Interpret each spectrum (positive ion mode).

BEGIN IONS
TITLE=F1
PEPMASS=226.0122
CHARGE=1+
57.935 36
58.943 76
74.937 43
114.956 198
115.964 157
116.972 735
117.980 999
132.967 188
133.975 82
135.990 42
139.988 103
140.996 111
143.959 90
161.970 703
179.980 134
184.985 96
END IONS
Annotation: Reads as inorganic or metal-containing ion. Confidence 0.80. Retention time: 8.7 min.

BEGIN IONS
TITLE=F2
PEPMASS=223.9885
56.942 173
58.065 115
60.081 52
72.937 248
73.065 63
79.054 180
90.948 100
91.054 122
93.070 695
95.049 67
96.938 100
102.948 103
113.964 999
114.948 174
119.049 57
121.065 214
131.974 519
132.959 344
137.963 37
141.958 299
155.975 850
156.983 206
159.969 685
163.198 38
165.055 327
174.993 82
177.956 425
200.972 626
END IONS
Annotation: Reads as inorganic or metal-containing ion. Confidence 0.80. Retention time: 8.7 min.

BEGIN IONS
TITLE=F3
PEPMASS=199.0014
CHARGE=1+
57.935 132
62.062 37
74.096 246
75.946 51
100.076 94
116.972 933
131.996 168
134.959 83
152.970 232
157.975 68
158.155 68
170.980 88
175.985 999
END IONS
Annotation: Reads as inorganic or metal-containing ion. Confidence 0.80. Retention time: 8.7 min.

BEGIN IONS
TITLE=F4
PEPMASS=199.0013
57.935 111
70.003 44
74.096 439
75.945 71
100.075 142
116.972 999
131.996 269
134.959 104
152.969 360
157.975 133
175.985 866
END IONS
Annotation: Reads as inorganic or metal-containing ion. Confidence 0.80. Retention time: 8.8 min.

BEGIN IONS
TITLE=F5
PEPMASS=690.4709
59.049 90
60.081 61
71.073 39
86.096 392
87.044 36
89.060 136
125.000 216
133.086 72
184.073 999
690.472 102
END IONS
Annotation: Ranked ion formulas (unconfirmed): C36H69NO9P+ 0.80. If right, neutral C36H68NO9P, [M+H]+. Under C36H69NO9P+: assigned ions: 184.073 C5H15NO4P+, 125.000 C2H6O4P+, 86.096 C5H12N+, 60.081 C3H10N+, 59.049 C3H7O+. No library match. Retention time: 8.6 min.

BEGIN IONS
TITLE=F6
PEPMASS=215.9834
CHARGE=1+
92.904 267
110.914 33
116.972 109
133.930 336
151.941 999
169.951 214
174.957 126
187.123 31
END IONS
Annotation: Reads as inorganic or metal-containing ion. Confidence 0.80. Retention time: 8.6 min.

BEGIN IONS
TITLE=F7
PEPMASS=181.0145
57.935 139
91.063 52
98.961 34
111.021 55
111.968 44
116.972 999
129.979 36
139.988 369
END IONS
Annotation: Reads as inorganic or metal-containing ion. Confidence 0.80. Retention time: 8.7 min.

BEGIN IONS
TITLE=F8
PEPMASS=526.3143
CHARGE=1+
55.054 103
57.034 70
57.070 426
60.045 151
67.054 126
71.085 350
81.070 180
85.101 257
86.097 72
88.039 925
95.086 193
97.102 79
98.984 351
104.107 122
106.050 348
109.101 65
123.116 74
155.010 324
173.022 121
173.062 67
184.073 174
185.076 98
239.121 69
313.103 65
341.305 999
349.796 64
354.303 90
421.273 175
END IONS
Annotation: A weak lead: LPS 18:0, C24H48NO9P, [M+H]+. Confidence 0.69. Retention time: 8.7 min.
Fragment ions: 55.054 C4H7+; 57.034 C3H5O+; 57.070 C4H9+; 60.045 C2H6NO+; 67.054 C5H7+; 71.085 C5H11+; 81.070 C6H9+; 85.101 C6H13+; 86.097 C5H12N+; 88.039 C3H6NO2+; 95.086 C7H11+; 97.102 C7H13+; 98.984 H4O4P+; 104.107 C5H14NO+; 106.050 C3H8NO3+; 109.101 C8H13+; 123.116 C9H15+; 155.010 C3H8O5P+; 173.022 C3H10O6P+; 184.073 C5H15NO4P+; 341.305 C21H41O3+; 421.273 C21H42O6P+

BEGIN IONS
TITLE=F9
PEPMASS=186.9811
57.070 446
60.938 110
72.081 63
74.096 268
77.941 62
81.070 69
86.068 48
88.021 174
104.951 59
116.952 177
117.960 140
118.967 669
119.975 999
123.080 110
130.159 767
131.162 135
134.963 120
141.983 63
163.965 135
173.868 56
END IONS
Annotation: Reads as inorganic or metal-containing ion. This scan alone may not settle the call. Confidence 0.78. Retention time: 8.8 min.

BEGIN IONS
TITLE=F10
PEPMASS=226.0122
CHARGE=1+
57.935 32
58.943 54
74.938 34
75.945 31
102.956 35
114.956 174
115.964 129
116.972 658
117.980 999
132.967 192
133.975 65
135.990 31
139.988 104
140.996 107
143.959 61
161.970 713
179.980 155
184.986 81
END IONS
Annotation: Reads as inorganic or metal-containing ion. Confidence 0.80. Retention time: 8.6 min.

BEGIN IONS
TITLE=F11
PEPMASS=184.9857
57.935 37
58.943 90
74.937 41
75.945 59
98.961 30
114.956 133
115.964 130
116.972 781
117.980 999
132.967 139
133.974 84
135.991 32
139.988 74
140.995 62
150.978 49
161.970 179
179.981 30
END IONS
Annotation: Reads as inorganic or metal-containing ion. Confidence 0.80. Retention time: 8.7 min.

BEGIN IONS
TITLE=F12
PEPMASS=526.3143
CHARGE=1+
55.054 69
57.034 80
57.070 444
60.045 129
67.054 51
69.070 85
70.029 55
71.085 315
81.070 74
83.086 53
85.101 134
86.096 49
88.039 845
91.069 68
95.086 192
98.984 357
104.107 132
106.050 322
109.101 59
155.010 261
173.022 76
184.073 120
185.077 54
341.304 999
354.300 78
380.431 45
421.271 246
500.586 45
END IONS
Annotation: A weak lead: LPS 18:0, C24H48NO9P, [M+H]+. Confidence 0.69. Retention time: 8.7 min.
Fragment ions: 55.054 C4H7+; 57.034 C3H5O+; 57.070 C4H9+; 60.045 C2H6NO+; 67.054 C5H7+; 69.070 C5H9+; 70.029 C3H4NO+; 71.085 C5H11+; 81.070 C6H9+; 83.086 C6H11+; 85.101 C6H13+; 86.096 C5H12N+; 88.039 C3H6NO2+; 95.086 C7H11+; 98.984 H4O4P+; 104.107 C5H14NO+; 106.050 C3H8NO3+; 109.101 C8H13+; 155.010 C3H8O5P+; 173.022 C3H10O6P+; 184.073 C5H15NO4P+; 341.304 C21H41O3+; 354.300 C21H40NO3+; 421.271 C21H42O6P+

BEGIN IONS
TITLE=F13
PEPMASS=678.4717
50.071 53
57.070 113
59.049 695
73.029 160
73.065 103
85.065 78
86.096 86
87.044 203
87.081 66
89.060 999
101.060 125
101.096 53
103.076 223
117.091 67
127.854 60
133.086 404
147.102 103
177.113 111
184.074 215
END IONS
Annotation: Ion formula probably C35H69NO9P+. This scan alone may not settle the call. Confidence 0.73. Retention time: 8.7 min.
Fragment ions: 57.070 C4H9+; 59.049 C3H7O+; 73.029 C3H5O2+; 73.065 C4H9O+; 85.065 C5H9O+; 86.096 C5H12N+; 87.044 C4H7O2+; 87.081 C5H11O+; 101.060 C5H9O2+; 101.096 C6H13O+; 103.076 C5H11O2+; 117.091 C6H13O2+; 147.102 C7H15O3+; 184.074 C5H15NO4P+

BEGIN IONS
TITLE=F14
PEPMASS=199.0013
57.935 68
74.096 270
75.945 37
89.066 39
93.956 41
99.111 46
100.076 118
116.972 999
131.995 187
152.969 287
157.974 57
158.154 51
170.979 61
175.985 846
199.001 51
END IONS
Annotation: Reads as inorganic or metal-containing ion. Confidence 0.80. Retention time: 8.6 min.

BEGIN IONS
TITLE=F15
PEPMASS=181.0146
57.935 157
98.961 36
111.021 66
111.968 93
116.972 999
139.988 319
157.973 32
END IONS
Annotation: Reads as inorganic or metal-containing ion. Confidence 0.80. Retention time: 8.7 min.

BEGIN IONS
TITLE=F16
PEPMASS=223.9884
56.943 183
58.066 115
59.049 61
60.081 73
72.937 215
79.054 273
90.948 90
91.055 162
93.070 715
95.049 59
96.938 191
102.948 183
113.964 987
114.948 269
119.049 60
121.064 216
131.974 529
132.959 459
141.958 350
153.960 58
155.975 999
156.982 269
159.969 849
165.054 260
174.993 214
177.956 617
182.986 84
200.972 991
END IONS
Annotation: Reads as inorganic or metal-containing ion. Confidence 0.80. Retention time: 8.7 min.

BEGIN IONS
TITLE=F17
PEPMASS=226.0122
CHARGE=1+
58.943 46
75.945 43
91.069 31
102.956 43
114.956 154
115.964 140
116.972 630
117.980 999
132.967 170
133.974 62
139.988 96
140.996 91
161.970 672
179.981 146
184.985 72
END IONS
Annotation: Reads as inorganic or metal-containing ion. Confidence 0.80. Retention time: 8.8 min.

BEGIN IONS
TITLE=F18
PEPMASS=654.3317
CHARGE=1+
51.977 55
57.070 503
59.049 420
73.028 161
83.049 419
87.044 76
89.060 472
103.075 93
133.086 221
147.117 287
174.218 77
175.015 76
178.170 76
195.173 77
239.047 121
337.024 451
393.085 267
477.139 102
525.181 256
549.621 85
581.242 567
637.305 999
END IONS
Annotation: Ion formula probably C34H48N5O6S+. Confidence 0.66. Retention time: 8.7 min.
Fragment ions: 57.070 C4H9+; 59.049 C3H7O+; 73.028 C3H5O2+; 83.049 C5H7O+; 87.044 C4H7O2+; 103.075 C5H11O2+; 147.117 C11H15+; 525.181 C26H29N4O6S+; 581.242 C30H37N4O6S+ loss of C4H11N; 637.305 C34H45N4O6S+ loss of NH3

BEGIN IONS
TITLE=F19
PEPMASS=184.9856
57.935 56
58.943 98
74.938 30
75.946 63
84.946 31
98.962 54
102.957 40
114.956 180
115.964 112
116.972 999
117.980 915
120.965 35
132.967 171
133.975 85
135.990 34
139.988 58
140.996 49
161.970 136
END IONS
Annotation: Reads as inorganic or metal-containing ion. Confidence 0.80. Retention time: 8.7 min.

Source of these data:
Species: Mus musculus
Acquired on: Q Exactive
Study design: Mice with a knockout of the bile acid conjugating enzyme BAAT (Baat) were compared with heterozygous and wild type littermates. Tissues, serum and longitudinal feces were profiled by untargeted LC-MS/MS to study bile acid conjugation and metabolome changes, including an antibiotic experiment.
Material: blood serum
Extract: 70% methanol
Project: BAAT knockout mouse metabolome
